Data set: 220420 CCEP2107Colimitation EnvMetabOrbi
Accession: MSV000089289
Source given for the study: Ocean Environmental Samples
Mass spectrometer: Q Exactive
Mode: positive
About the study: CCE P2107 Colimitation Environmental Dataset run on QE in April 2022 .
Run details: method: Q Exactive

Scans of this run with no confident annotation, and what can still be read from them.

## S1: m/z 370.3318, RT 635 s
81.0702 6 C6H9+, 83.0857 2, 85.1014 26 C6H13+, 89.0599 29, 91.0544 3, 93.0700 12 C7H9+, 95.0493 5 C6H7O+, 95.0857 8 C7H11+, 97.1010 3, 107.0857 4 C8H11+, 109.1014 6 C8H13+, 119.0858 3, 121.0650 83 C8H9O+, 121.1012 4 C9H13+, 123.1169 3, 125.0965 4, 133.0861 22, 135.0807 2, 135.1171 3, 139.0756 8 C8H11O2+, 147.0809 5 C10H11O+, 163.0755 5, 165.0913 59 C10H13O2+, 183.1022 3, 203.1285 5, 209.1178 4, 227.1282 100, 233.1542 5, 289.1800 8, 317.2479 5, 321.2071 11, 325.3285 4, 335.2578 5, 335.2953 7 C22H39O2+ (loss of H2O + NH3), 352.3203 3, 353.2691 3
Call: Tentative composition C22H44NO3+. (p = 0.69)

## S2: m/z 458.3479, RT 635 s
85.1014 19 C6H13+, 87.0441 3, 89.0599 77, 91.0543 3, 93.0700 8 C7H9+, 95.0493 2, 119.0495 3, 121.0649 74 C8H9O+, 133.0861 63, 135.0804 2, 147.0806 11 C10H11O+, 149.0963 4, 165.0912 48 C10H13O2+, 177.1125 8, 209.1174 21 C12H17O3+, 227.1275 5 C12H19O4+, 247.2060 18 C17H27O+, 271.1542 4 C14H23O5+, 291.2321 20, 315.1807 100 C16H27O6+, 335.2588 3, 441.3216 26 C25H45O6+ (loss of NH3)
Call: Tentatively CCCCCCCCCc1ccc(OCCOCCOCCOCCOCCO)cc1 or a related isomer (C25H44O6, [M+NH4]+). Class: Benzene and substituted derivatives. (p = 0.51).
Chance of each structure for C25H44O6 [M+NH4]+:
CCCCCCC(C)(C)c1ccc(OCCOCCOCCOCCOCCO)cc1, p=28%
CCCCCCCCCc1ccc(OCCOCCOCCOCCOCCO)cc1, p=14%
none of these, p=58%

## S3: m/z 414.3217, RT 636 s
85.1014 18 C6H13+, 89.0599 46, 91.0541 2, 93.0700 8 C7H9+, 95.0492 2, 121.0649 68 C8H9O+, 133.0861 25, 147.0806 6 C10H11O+, 165.0913 44 C10H13O2+, 177.1123 6, 183.1017 4 C10H15O3+, 209.1174 12 C12H17O3+, 227.1280 3, 247.2059 5, 271.1544 100 C14H23O5+, 291.2321 6, 397.2953 9 C23H41O5+ (loss of NH3)
Call: C23H44NO5+; most likely C23H40O5 as [M+NH4]+. No structure assigned. (p = 1.00).
Chance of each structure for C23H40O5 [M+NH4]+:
CCCCCCC(C)(C)c1ccc(OCCOCCOCCOCCO)cc1, p=30%
none of these, p=70%

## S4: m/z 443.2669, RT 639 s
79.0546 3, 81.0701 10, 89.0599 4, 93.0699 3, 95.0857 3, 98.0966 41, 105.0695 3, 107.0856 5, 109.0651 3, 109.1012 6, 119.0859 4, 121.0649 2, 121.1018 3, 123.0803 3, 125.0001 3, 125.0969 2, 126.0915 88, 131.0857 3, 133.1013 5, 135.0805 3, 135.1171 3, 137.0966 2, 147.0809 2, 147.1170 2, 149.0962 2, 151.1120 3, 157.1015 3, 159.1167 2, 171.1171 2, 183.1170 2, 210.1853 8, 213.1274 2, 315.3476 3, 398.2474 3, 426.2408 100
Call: Tentative formulas, best first: C27H36N2NaO2+ (score 0.29, explains 91%). Neutral losses: NH3 to 426.2408. By mass alone: 126.0915 C7H12NO+, 109.1012 C8H13+, 107.0856 C8H11+, 98.0966 C6H12N+, 81.0701 C6H9+.

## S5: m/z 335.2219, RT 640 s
79.0545 6 C6H7+, 81.0700 11 C6H9+, 83.0858 6 C6H11+, 85.0649 7 C5H9O+, 91.0543 7 C7H7+, 93.0701 14 C7H9+, 95.0856 9 C7H11+, 99.0443 6 C5H7O2+, 105.0700 9 C8H9+, 107.0857 14 C8H11+, 109.0651 7 C7H9O+, 109.1014 9 C8H13+, 119.0857 13 C9H11+, 121.1013 7 C9H13+, 123.0808 6 C8H11O+, 133.1012 11 C10H13+, 135.0807 21 C9H11O+, 137.0964 14 C9H13O+, 145.1015 10 C11H13+, 147.1174 7 C11H15+, 149.0963 23 C10H13O+, 157.1017 8 C12H13+, 159.1170 7 C12H15+, 161.0967 12 C11H13O+, 163.1119 6 C11H15O+, 173.0970 6 C12H13O+, 175.1122 11 C12H15O+, 177.0914 7 C11H13O2+, 179.1069 16 C11H15O2+, 191.1069 6 C12H15O2+, 192.1152 7 C12H16O2+•, 231.1376 6 C15H19O2+, 261.1639 6, 271.1691 9 C18H23O2+ (loss of C2H8O2), 303.1971 30, 335.2228 100 C20H31O4+ (precursor)
Call: The ion is C20H31O4+. (p = 1.00)

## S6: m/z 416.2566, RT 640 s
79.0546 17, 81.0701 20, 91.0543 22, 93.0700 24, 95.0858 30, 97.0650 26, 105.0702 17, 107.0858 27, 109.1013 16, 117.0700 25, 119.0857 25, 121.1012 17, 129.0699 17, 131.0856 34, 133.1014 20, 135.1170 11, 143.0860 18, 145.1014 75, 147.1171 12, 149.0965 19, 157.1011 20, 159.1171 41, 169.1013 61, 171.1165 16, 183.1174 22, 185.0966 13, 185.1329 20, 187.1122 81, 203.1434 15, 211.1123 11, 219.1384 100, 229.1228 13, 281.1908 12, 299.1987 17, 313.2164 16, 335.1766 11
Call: Tentative formulas, best first: C21H39NO5P+ (score 0.26, explains 100%). By mass alone: 169.1013 C13H13+, 159.1171 C12H15+, 157.1011 C12H13+, 149.0965 C10H13O+, 147.1171 C11H15+, 145.1014 C11H13+, 143.0860 C11H11+, 135.1170 C10H15+, 133.1014 C10H13+, 131.0856 C10H11+, 129.0699 C10H9+, 121.1012 C9H13+, 119.0857 C9H11+, 117.0700 C9H9+, 109.1013 C8H13+, 107.0858 C8H11+, 105.0702 C8H9+, 97.0650 C6H9O+, 95.0858 C7H11+, 93.0700 C7H9+, 91.0543 C7H7+, 81.0701 C6H9+, 79.0546 C6H7+. Possible markers: 91.0543 (benzyl or tropylium).

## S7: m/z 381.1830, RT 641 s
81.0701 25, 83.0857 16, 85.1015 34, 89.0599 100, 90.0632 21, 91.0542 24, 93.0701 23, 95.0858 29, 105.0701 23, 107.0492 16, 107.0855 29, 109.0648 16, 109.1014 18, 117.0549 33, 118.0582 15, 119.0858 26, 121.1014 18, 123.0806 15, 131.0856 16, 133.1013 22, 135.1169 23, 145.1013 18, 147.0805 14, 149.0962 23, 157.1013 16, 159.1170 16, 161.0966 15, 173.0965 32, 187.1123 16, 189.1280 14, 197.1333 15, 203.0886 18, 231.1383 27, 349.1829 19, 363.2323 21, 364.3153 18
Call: Tentative formulas, best first: C20H30O5P+ (score 0.12, explains 83%). By mass alone: 159.1170 C12H15+, 157.1013 C12H13+, 149.0962 C10H13O+, 145.1013 C11H13+, 135.1169 C10H15+, 133.1013 C10H13+, 131.0856 C10H11+, 123.0806 C8H11O+, 121.1014 C9H13+, 119.0858 C9H11+, 117.0549 C5H9O3+, 109.1014 C8H13+, 109.0648 C7H9O+, 107.0855 C8H11+, 107.0492 C7H7O+, 105.0701 C8H9+, 95.0858 C7H11+, 93.0701 C7H9+, 91.0542 C7H7+, 89.0599 C4H9O2+, 85.1015 C6H13+, 83.0857 C6H11+, 81.0701 C6H9+. Possible markers: 91.0542 (benzyl or tropylium), 89.0599 (polyethylene glycol unit).

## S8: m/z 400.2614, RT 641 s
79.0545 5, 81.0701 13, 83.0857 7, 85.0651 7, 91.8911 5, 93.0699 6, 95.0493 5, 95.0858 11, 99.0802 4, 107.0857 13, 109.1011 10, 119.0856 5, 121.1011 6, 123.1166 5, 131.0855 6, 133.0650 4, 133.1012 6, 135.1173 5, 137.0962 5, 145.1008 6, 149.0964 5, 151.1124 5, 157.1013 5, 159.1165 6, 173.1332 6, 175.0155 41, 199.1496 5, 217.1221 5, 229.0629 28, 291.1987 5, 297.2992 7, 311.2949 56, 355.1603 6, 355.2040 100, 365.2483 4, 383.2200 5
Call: Tentative formulas, best first: C21H39NO4P+ (score 0.72, explains 86%). Assuming C21H39NO4P+: main product ions: 355.2040 C19H32O4P+, 229.0629 C10H14O4P+, 175.0155 C6H8O4P+, 173.1332 C13H17+, 159.1165 C12H15+, 157.1013 C12H13+, 151.1124 C10H15O+, 149.0964 C10H13O+, 145.1008 C11H13+, 137.0962 C9H13O+, 135.1173 C10H15+, 133.1012 C10H13+, 133.0650 C9H9O+, 131.0855 C10H11+, 123.1166 C9H15+, 121.1011 C9H13+, 119.0856 C9H11+, 109.1011 C8H13+, 107.0857 C8H11+, 99.0802 C6H11O+, 95.0858 C7H11+, 95.0493 C6H7O+, 93.0699 C7H9+, 85.0651 C5H9O+, 83.0857 C6H11+, 81.0701 C6H9+, 79.0545 C6H7+. Neutral losses: C2H7N to 355.2040.

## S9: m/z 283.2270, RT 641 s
79.0545 11 C6H7+, 81.0701 37 C6H9+, 83.0857 13 C6H11+, 85.1014 36 C6H13+, 89.0598 16, 93.0700 26 C7H9+, 95.0856 40 C7H11+, 97.1013 24 C7H13+, 107.0856 21 C8H11+, 109.1015 35 C8H13+, 111.0805 9 C7H11O+, 113.0963 39 C7H13O+, 119.0860 17 C9H11+, 121.1015 39 C9H13+, 123.1172 20 C9H15+, 125.0963 77 C8H13O+, 131.0857 10 C10H11+, 133.1013 13 C10H13+, 135.0804 12 C9H11O+, 135.1171 26 C10H15+, 141.1276 22 C9H17O+, 145.1013 13 C11H13+, 149.0964 12 C10H13O+, 149.1327 13 C11H17+, 155.1068 85 C9H15O2+, 159.1171 9, 161.0966 40, 205.1953 19 C15H25+ (loss of C2H6O3), 213.1277 11, 215.1799 12 C16H23+ (loss of CH8O3), 223.1483 9, 223.2050 17 C15H27O+ (loss of C2H4O2), 233.1900 30 C16H25O+ (loss of CH6O2), 251.2010 100 C16H27O2+ (loss of CH4O), 265.1585 10, 265.1949 12
Call: A weak lead: FA 16:2;O methyl ester, C17H30O3, [M+H]+. (p = 0.81)

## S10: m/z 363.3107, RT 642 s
79.0545 9 C6H7+, 81.0701 11 C6H9+, 83.0858 5 C6H11+, 85.1014 20 C6H13+, 87.0443 6 C4H7O2+, 89.0599 100, 91.0544 5 C7H7+, 93.0700 16 C7H9+, 95.0857 5 C7H11+, 105.0702 7 C8H9+, 107.0704 5 C4H11O3+, 107.0857 14 C8H11+, 119.0857 8 C9H11+, 121.1014 7 C9H13+, 131.0858 9 C10H11+, 131.1068 7 C7H15O2+, 133.0860 19, 133.1014 34 C10H13+, 135.0806 9 C9H11O+, 145.1013 7 C11H13+, 147.0807 5, 149.0964 5 C10H13O+, 149.1326 7 C11H17+, 151.0758 10, 157.1016 5, 159.1171 6 C12H15+, 161.0965 5, 163.0755 5, 169.1013 5, 171.1169 5, 183.1170 6, 187.1120 6, 195.1229 30 C8H19O5+, 201.1277 5, 239.1794 4, 257.1906 6
Call: Likely 3,6,9,12-Tetraoxatetracosan-1-ol, CCCCCCCCCCCCOCCOCCOCCOCCO or a close isomer (C20H42O5, [M+H]+). Class: Organooxygen compounds. (p = 0.76).
Chance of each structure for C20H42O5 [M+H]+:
3,6,9,12-Tetraoxatetracosan-1-ol, CCCCCCCCCCCCOCCOCCOCCOCCO, p=22%
none of these, p=78%

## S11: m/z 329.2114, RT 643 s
79.0545 8 C6H7+, 81.0702 8 C6H9+, 91.0545 9 C7H7+, 93.0700 8 C7H9+, 95.0857 8 C7H11+, 97.0650 17 C6H9O+, 101.0599 100 C5H9O2+, 105.0700 8 C8H9+, 107.0857 6 C8H11+, 117.0700 10 C9H9+, 119.0856 5 C9H11+, 125.0598 6 C7H9O2+, 129.0185 10, 129.0548 58 C6H9O3+, 129.0694 13 C10H9+, 131.0858 7 C10H11+, 133.1013 5 C10H13+, 139.0028 4, 143.0858 11 C11H11+, 145.1014 4 C11H13+, 147.0808 4 C10H11O+, 149.0964 9 C10H13O+, 155.0860 5 C12H11+, 157.0133 5, 157.1012 6 C12H13+, 159.1171 4 C12H15+, 167.0857 4, 169.1018 4 C13H13+, 171.1172 4, 177.0914 4 C11H13O2+, 185.1327 12 C14H17+, 195.1170 4 C15H15+, 228.1146 4, 297.1494 8, 297.1857 8 C20H25O2+ (loss of CH4O), 329.2116 10 C21H29O3+ (precursor)
Call: A weak lead: FA 20:7;O methyl ester, C21H28O3, [M+H]+. (p = 0.55)

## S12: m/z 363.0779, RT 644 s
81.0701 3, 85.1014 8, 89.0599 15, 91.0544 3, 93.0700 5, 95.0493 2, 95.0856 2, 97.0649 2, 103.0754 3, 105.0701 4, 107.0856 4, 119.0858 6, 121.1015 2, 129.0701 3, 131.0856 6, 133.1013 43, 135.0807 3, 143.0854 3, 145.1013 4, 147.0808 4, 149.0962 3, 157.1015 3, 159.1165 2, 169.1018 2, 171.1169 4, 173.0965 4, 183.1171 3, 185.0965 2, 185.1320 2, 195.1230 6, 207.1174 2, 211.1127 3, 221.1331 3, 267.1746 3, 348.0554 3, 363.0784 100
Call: Tentative formulas, best first: C14H20ClN2O5S+ (score 0.14, explains 96%). By mass alone: 157.1015 C12H13+, 149.0962 C10H13O+, 145.1013 C11H13+, 143.0854 C11H11+, 135.0807 C9H11O+, 133.1013 C10H13+, 131.0856 C10H11+, 129.0701 C10H9+, 121.1015 C9H13+, 119.0858 C9H11+, 107.0856 C8H11+, 105.0701 C8H9+, 103.0754 C5H11O2+, 97.0649 C6H9O+, 95.0493 C6H7O+, 93.0700 C7H9+, 91.0544 C7H7+, 89.0599 C4H9O2+, 85.1014 C6H13+, 81.0701 C6H9+. Possible markers: 89.0599 (polyethylene glycol unit).

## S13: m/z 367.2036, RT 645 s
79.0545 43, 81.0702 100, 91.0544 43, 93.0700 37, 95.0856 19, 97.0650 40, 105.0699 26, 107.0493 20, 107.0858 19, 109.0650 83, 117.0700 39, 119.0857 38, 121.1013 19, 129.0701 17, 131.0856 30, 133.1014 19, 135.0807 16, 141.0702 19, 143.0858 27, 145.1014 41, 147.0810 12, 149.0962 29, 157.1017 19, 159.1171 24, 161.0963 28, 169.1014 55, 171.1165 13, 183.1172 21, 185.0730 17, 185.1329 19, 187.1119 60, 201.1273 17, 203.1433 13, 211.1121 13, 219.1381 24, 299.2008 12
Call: Tentative formulas, best first: C20H32O4P+ (score 0.32, explains 100%). By mass alone: 169.1014 C13H13+, 159.1171 C12H15+, 157.1017 C12H13+, 149.0962 C10H13O+, 145.1014 C11H13+, 143.0858 C11H11+, 141.0702 C11H9+, 135.0807 C9H11O+, 133.1014 C10H13+, 131.0856 C10H11+, 129.0701 C10H9+, 121.1013 C9H13+, 119.0857 C9H11+, 117.0700 C9H9+, 109.0650 C7H9O+, 107.0858 C8H11+, 107.0493 C7H7O+, 105.0699 C8H9+, 97.0650 C6H9O+, 95.0856 C7H11+, 93.0700 C7H9+, 91.0544 C7H7+, 81.0702 C6H9+, 79.0545 C6H7+. Possible markers: 91.0544 (benzyl or tropylium).

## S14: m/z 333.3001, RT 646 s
81.0700 29 C6H9+, 85.1014 67 C6H13+, 89.0599 100, 91.0543 14 C7H7+, 93.0700 19 C7H9+, 95.0857 24 C7H11+, 97.0647 13 C6H9O+, 101.0598 19 C5H9O2+, 104.9681 26, 105.0698 22 C8H9+, 107.0858 22 C8H11+, 109.0649 13 C7H9O+, 109.1013 25 C8H13+, 117.0700 21, 119.0857 15 C9H11+, 121.1012 17 C9H13+, 122.9787 22, 123.0804 13 C8H11O+, 123.1163 9 C9H15+, 131.0856 18, 133.0857 25, 133.1013 12 C10H13+, 135.0807 12, 145.1012 18, 147.1173 15 C11H15+, 149.0966 14, 151.0966 57 C6H15O4+, 151.1087 11, 157.1015 9, 159.1178 11, 171.1171 14, 173.1336 9, 273.2207 9, 301.2176 30, 315.3327 14, 315.3646 8
Call: C19H41O4+; most likely C19H40O4 as [M+H]+. No structure assigned. Class: Organooxygen compounds. A better scan would help confirm this. (p = 0.91).
Chance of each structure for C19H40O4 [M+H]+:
2-[2-(2-tridecoxyethoxy)ethoxy]ethanol, CCCCCCCCCCCCCOCCOCCOCCO, p=16%
none of these, p=84%

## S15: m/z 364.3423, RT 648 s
79.0546 13 C6H7+, 81.0701 18 C6H9+, 83.0856 12 C6H11+, 85.1016 100 C6H13+, 87.0443 12 C4H7O2+, 89.0600 94, 89.0844 13, 91.0544 22 C7H7+, 91.8922 14, 93.0700 16 C7H9+, 95.0856 15 C7H11+, 101.0598 12 C5H9O2+, 103.0387 15 C4H7O3+, 103.0752 12 C5H11O2+, 107.0850 17 C8H11+, 117.0911 41 C6H13O2+, 121.1017 15 C9H13+, 125.0960 13 C8H13O+, 133.0859 25, 133.1012 31 C10H13+, 134.1047 26, 135.9890 14, 143.1063 14 C8H15O2+, 151.0968 48 C6H15O4+, 179.1282 49 C8H19O4+, 315.1966 17, 319.2837 44 C18H39O4+ (loss of C2H7N)
Call: C20H46NO4+; most likely C20H42O4 as [M+NH4]+. No structure assigned. (p = 0.73).
Chance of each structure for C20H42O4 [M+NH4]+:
2-[2-(2-tetradecoxyethoxy)ethoxy]ethanol, CCCCCCCCCCCCCCOCCOCCOCCO, p=6%
1-[2-[2-(2-ethoxyethoxy)ethoxy]ethoxy]dodecane, CCCCCCCCCCCCOCCOCCOCCOCC, p=4%
none of these, p=90%

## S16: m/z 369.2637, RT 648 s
79.0547 23 C6H7+, 81.0702 48 C6H9+, 83.0858 14 C6H11+, 91.0544 17 C7H7+, 93.0701 42 C7H9+, 95.0855 26 C7H11+, 97.0650 18 C6H9O+, 107.0492 74 C7H7O+, 107.0856 38 C8H11+, 109.1014 23 C8H13+, 111.0805 20 C7H11O+, 117.0701 16 C9H9+, 121.1013 54 C9H13+, 123.1171 14 C9H15+, 131.0860 22 C10H11+, 133.1013 19 C10H13+, 135.1170 17 C10H15+, 139.1120 27 C9H15O+, 143.1071 25 C8H15O2+, 149.0966 72 C10H13O+, 149.1327 100 C11H17+, 159.1175 27 C12H15+, 167.1435 58 C11H19O+, 171.1380 28 C10H19O2+, 175.0157 24, 177.0910 22 C11H13O2+, 177.1275 19 C12H17O+, 217.1431 26 C11H21O4+, 225.1853 26 C14H25O2+, 236.1730 18, 243.1960 32 C14H27O3+, 245.1751 70 C13H25O4+, 249.1847 30 C16H25O2+, 253.1585 14 C18H21O+, 267.1957 45 C16H27O3+, 324.3269 18
Call: C21H37O5+; most likely C21H36O5 as [M+H]+. No structure assigned. (p = 0.79)
